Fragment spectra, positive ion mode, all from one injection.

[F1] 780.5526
DOMINANT (50-100%)	184.0733
MAJOR (15-50%)	146.9813 [C2H5NaO4P+],597.4859,721.4801,780.5505 [C42H80NNaO8P+ precursor]
MINOR (4-15%)	86.0968 [C5H12N+],185.0778,575.5056 [C40H65NO+•],576.5090,598.4893,722.4804 [C39H72NaO8P+•],723.4836
TRACE (0-4%)	164.9940,465.2410,478.3270,575.4694
Assignment: Ion formula probably C42H80NNaO8P+. Class: Glycerophospholipids. Eluted at 7.6 min.

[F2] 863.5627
DOMINANT (50-100%)	603.5346 [C39H71O4+]
MAJOR (15-50%)	283.0194 [C8H12O9P+],604.5381,605.5446 [C39H73O4+]
MINOR (4-15%)	263.2391,265.2512 [C18H33O+],577.5214,578.5242,808.5844,860.5339
TRACE (0-4%)	109.1010,123.1177,146.9828,267.2728,284.0222,285.0216,341.3041,606.5411,749.5090,806.5698,859.5315,861.5439
Assignment: C45H84O13P+; most likely C45H83O13P as [M+H]+. No structure assigned. Eluted at 9.6 min.

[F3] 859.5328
DOMINANT (50-100%)	283.0182 [C6H13NaO9P+],603.5328
MAJOR (15-50%)	577.5176,604.5392,859.5293 [C43H81NaO13P+ precursor]
MINOR (4-15%)	184.0718,263.2354 [C18H31O+],265.2563,284.0219,578.5283,605.5494
TRACE (0-4%)	95.0862,138.1365,267.2706,268.0020,337.2723,341.3057,342.3094,579.5225,599.4994,601.5190,806.5643
Assignment: Ion formula probably C43H81NaO13P+. Eluted at 9.8 min.

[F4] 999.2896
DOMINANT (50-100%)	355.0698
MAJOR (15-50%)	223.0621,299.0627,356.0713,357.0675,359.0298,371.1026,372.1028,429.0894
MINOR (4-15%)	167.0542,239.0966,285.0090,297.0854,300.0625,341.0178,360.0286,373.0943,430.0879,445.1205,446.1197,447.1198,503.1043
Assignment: Likely siloxane background ion. Eluted at 11.9 min.

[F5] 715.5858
DOMINANT (50-100%)	715.5839 [C43H80NaO6+ precursor]
MINOR (4-15%)	411.3466 [C25H47O4+],433.3187,437.3587,438.3615,577.5181,599.4958 [C37H68NaO4+]
Assignment: Ion formula probably C43H80NaO6+. Eluted at 12.1 min.

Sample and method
Mass spectrometer: maXis
Sample: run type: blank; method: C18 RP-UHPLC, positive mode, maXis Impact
Project: GFOP - Food - Plate23 candy complex
MassIVE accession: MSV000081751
